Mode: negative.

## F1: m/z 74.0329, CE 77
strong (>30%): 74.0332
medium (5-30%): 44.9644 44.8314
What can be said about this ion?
Tentative composition C3H5O2-. The selected precursor is its M+1 isotope peak. Observed at 12.0 min.

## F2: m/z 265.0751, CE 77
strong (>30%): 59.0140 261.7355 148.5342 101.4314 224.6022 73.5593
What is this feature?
The ion is C10H17O6S-. A better scan would help confirm this. Some main peaks are unassigned, so the spectrum may be mixed. Observed at 12.0 min.

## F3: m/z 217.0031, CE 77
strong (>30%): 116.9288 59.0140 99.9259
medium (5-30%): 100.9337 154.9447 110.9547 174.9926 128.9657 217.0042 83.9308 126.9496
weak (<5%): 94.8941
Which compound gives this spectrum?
No annotation. The spectrum may be mixed. Observed at 12.0 min.

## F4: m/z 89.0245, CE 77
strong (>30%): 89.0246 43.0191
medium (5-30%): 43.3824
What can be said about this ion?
The ion is C3H5O3-. A better scan would help confirm this. Observed at 12.0 min.
Assigned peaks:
- 43.0191: C2H3O- (CH2O2 lost)
- 89.0246: C3H5O3- (precursor)

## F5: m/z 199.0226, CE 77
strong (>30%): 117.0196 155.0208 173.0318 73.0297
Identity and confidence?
Tentative composition C6H8NaO6-. Another ion of the same compound would help confirm this. Observed at 12.0 min.
Assigned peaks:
- 73.0297: C3H5O2-
- 117.0196: C4H5O4- (C2H3NaO2 lost)

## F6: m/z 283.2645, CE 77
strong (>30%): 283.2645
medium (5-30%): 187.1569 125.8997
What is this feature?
The ion is C18H35O2-. A better scan would help confirm this. Observed at 12.0 min.

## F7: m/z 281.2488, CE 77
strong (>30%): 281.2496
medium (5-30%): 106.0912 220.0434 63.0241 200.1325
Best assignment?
Tentative composition C18H33O2-. Observed at 12.0 min.

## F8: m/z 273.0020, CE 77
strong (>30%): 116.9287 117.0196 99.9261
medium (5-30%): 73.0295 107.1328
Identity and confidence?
No confident match or formula. The spectrum may be mixed. Observed at 12.0 min.

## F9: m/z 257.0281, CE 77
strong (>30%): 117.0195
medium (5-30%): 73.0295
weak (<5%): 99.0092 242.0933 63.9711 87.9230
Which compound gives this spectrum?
Unassigned. Observed at 12.0 min.

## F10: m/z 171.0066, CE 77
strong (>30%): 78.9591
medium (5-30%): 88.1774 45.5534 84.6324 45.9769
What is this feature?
Likely formula C3H9O6P ([M-H]-, ion C3H8O6P-). A better scan would help confirm this. Observed at 12.0 min.
Chance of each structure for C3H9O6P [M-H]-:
- Glycerol 3-phosphate, O=P(O)(O)OCC(O)CO (0.48)
- Glycerol 2-phosphate, O=P(O)(O)OC(CO)CO (0.20)
- something else (0.32)
Assigned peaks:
- 78.9591: O3P- (C3H8O3 lost)

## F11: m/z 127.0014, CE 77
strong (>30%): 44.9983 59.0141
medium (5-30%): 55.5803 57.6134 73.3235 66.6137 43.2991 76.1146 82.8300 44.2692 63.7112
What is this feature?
Probably not a sample metabolite as such: salt cluster ion, C3H4O4Na-. Observed at 12.0 min.

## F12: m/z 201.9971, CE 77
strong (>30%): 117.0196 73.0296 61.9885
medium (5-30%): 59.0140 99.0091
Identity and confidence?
Not annotated. Observed at 12.0 min.

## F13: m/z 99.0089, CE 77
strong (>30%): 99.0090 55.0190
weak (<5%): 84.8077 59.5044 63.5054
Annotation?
Likely formula C4H4O3 ([M-H]-, ion C4H3O3-). A better scan would help confirm this. Observed at 12.0 min.
Chance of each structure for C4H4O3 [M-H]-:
- Succinic anhydride, O=C1CCC(=O)O1 (0.31)
- something else (0.69)
Assigned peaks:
- 55.0190: C3H3O- (CO2 lost)
- 99.0090: C4H3O3- (precursor)

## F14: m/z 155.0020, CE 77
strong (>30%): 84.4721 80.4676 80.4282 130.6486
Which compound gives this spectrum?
Tentative composition C3H7O5S-. A better scan would help confirm this. Some main peaks are unassigned, so the spectrum may be mixed. Observed at 12.0 min.

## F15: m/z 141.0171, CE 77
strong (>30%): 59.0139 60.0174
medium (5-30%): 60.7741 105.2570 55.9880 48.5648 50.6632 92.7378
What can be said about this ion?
Tentative composition C4H6NaO4-. Another ion of the same compound would help confirm this. Some main peaks are unassigned, so the spectrum may be mixed. Observed at 12.0 min.

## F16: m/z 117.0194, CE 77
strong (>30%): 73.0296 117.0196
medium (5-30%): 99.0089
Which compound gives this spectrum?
Tentatively Succinic acid, O=C(O)CCC(=O)O or a related isomer (C4H6O4, [M-H]-). Observed at 12.0 min.
Chance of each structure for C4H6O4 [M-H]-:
- Succinic acid, O=C(O)CCC(=O)O (0.44)
- something else (0.56)
Assigned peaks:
- 73.0296: C3H5O2- (CO2 lost)
- 99.0089: C4H3O3- (H2O lost)
- 117.0196: C4H5O4- (precursor)

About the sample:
Sample origin: Escherichia coli
Mass spectrometer: Thermo Orbitrap Exploris 240
Dose: 4x MIC
Material: bacterial cell pellet
Strain: clinical isolate
Time: 4 h
Project: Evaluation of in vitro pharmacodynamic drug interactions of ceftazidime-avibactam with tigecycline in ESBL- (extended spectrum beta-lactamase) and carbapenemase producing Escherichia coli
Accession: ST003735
